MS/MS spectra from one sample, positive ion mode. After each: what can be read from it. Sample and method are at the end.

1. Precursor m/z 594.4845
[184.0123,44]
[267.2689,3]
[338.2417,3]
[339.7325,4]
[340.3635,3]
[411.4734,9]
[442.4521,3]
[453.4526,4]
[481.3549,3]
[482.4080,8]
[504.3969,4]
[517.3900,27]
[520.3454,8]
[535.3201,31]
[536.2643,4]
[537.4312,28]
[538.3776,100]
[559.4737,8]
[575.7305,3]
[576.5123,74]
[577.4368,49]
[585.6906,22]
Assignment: The ion is C32H69NO6P+. This scan alone may not settle the call. Some main peaks are unassigned, so the spectrum may be mixed. tR 2170 s.

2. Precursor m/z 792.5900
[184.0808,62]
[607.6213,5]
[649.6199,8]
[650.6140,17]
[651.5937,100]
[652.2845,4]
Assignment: A weak lead: PC 38:4, C46H84NO8P, [M+H-H2O]+. This scan alone may not settle the call. tR 2317 s.

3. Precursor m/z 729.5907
[184.0383,100] C11H6NO2+
[546.4703,3]
[588.5468,8] C35H75NO3P+
[669.5010,4]
[670.4911,17]
[711.6176,15]
Assignment: C41H82N2O6P+; most likely C41H81N2O6P as [M+H]+. No structure assigned. This scan alone may not settle the call. tR 2269 s.

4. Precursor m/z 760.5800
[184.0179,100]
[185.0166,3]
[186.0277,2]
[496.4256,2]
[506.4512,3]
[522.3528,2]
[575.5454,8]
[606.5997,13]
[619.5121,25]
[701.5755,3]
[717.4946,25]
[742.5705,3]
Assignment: Ion formula probably C42H83NO8P+. This scan alone may not settle the call. Some main peaks are unassigned, so the spectrum may be mixed. tR 2179 s.

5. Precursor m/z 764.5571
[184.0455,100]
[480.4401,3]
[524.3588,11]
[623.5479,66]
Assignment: Ion formula probably C44H79NO7P+. tR 2245 s.

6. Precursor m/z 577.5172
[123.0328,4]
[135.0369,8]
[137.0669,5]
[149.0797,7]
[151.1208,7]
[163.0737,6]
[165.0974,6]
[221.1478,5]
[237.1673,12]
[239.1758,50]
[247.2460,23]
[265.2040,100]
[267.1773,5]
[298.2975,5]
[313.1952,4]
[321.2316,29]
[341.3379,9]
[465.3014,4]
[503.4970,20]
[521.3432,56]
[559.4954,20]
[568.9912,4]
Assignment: The ion is C37H69O4+. This scan alone may not settle the call. Some main peaks are unassigned, so the spectrum may be mixed. tR 2194 s.

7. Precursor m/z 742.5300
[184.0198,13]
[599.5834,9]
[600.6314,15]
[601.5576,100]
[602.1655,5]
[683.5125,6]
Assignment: Ion formula probably C39H78NNaO8P+. This scan alone may not settle the call. tR 2375 s.

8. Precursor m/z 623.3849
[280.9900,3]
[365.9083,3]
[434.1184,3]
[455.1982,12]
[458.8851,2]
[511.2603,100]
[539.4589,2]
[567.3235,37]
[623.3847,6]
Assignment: Neutral losses: C4H8 to 567.3235. Formula candidates: C45H51O2+ (score 0.18, explains 71%). tR 2156 s.

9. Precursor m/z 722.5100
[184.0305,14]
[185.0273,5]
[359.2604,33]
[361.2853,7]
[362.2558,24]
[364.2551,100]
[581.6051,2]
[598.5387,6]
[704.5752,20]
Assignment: C41H73NO7P+; most likely C41H72NO7P as [M+H]+. No structure assigned. tR 2320 s.

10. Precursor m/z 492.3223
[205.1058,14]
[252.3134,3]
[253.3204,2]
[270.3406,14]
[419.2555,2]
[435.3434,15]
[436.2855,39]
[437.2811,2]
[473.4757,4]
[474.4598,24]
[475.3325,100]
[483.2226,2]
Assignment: Ion formula probably C28H47NO4P+. Another ion of the same compound would help confirm this. Some main peaks are unassigned, so the spectrum may be mixed. tR 2185 s.

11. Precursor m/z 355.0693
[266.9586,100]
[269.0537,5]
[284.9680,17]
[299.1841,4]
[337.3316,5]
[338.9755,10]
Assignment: Likely siloxane background ion. This scan alone may not settle the call. tR 2320 s.

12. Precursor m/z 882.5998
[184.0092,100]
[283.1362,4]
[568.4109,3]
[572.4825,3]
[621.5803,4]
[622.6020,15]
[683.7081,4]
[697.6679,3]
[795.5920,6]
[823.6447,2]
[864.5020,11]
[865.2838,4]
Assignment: Ion formula probably C52H85NO8P+. This scan alone may not settle the call. tR 2183 s.

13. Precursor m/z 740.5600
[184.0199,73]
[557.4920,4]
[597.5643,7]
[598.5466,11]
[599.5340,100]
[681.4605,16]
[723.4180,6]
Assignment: Likely the lipid PC O-34:4 (C42H78NO7P, [M+H]+). This scan alone may not settle the call. tR 2178 s.

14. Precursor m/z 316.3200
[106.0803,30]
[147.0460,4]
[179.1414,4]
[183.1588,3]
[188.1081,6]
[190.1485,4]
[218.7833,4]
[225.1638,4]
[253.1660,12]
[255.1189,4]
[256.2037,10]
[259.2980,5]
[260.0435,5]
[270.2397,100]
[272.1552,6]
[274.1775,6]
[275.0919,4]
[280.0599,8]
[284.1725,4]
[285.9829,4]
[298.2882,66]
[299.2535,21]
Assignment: Ion formula probably C19H42NO2+. tR 2188 s.

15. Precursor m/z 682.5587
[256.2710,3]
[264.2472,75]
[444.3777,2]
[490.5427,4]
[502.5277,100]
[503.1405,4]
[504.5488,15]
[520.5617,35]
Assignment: Likely inorganic or metal-containing ion. tR 2308 s.

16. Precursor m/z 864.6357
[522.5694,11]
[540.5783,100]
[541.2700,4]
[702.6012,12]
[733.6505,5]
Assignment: The ion is C46H90NO13+. This scan alone may not settle the call. tR 2310 s.

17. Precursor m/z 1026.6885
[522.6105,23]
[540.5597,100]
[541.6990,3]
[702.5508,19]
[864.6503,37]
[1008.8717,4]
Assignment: Ion formula probably C52H100NO18+. This scan alone may not settle the call. Some main peaks are unassigned, so the spectrum may be mixed. tR 2236 s.

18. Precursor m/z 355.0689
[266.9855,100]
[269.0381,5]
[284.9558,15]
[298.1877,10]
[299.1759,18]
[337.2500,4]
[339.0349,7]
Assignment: Likely siloxane background ion. This scan alone may not settle the call. tR 2193 s.

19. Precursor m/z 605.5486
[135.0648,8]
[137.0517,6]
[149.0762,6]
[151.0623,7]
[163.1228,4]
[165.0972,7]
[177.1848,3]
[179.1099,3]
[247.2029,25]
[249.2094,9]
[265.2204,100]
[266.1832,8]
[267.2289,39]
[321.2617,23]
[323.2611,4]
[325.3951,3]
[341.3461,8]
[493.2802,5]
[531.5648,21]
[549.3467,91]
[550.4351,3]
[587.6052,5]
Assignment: The ion is C39H73O4+. This scan alone may not settle the call. Some main peaks are unassigned, so the spectrum may be mixed. tR 2191 s.

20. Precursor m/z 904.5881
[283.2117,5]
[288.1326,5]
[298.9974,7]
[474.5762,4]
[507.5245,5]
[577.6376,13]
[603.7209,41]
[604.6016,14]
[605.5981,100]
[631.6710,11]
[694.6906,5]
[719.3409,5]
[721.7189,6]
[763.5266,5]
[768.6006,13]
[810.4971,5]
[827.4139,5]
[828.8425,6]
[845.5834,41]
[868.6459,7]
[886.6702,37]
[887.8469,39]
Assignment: Ion formula probably C47H87NO13P+. tR 2166 s.

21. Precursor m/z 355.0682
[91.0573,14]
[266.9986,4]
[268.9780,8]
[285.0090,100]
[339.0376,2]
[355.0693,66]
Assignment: Likely siloxane background ion. tR 2256 s.

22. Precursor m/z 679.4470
[184.0730,16]
[185.0763,2]
[455.1970,16] C26H32O5P+
[511.2601,100] C30H40O5P+
[567.3223,68] C34H48O5P+
[623.3844,19] C38H56O5P+ (C4H8 lost)
Assignment: C42H64O5P+; most likely C42H63O5P as [M+H]+. No structure assigned. Likely class: Organic phosphoric acids and derivatives. tR 2230 s.

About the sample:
Organism: Homo sapiens
MS platform: LTQ Orbitrap Velos
Preparation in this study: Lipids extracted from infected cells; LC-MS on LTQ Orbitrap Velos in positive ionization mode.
This injection: strain: 2B4; dose: MOI 5; method: lipidomics, positive ionization, LTQ Orbitrap Velos; material: cells; time: 60 h post-infection; treatment: mock infection
Title: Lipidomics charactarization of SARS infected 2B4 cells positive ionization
